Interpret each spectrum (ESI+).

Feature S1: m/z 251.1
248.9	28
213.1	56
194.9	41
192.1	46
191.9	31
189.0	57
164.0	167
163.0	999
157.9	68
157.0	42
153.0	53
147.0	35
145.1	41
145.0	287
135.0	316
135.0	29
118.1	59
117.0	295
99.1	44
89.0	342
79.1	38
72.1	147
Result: [M+H]+ of C13H18N2O3, probably Caffeoyl putrescin, NCCCCNC(=O)C=Cc1ccc(O)c(O)c1. Class: Cinnamic acids and derivatives. Retention 108 s.
Chance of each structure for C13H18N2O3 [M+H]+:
- Caffeoyl putrescin, NCCCCNC(=O)C=Cc1ccc(O)c(O)c1: 0.84
- none of these: 0.16

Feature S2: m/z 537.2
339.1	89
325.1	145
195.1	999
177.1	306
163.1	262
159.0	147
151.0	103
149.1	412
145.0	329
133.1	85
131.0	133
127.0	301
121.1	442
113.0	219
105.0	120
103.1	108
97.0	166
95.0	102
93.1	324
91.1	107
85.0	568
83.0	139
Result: Likely formula C22H32O15 ([M+H]+, ion C22H33O15+). Retention 130 s.

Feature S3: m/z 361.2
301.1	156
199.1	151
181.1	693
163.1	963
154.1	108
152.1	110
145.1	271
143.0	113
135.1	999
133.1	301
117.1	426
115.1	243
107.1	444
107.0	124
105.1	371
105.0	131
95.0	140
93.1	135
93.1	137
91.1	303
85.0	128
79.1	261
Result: Likely formula C16H24O9 ([M+H]+, ion C16H25O9+). Retention 132 s.

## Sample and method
Instrument: Maxis II HD Bruker q-TOF
Run type: standard
Study: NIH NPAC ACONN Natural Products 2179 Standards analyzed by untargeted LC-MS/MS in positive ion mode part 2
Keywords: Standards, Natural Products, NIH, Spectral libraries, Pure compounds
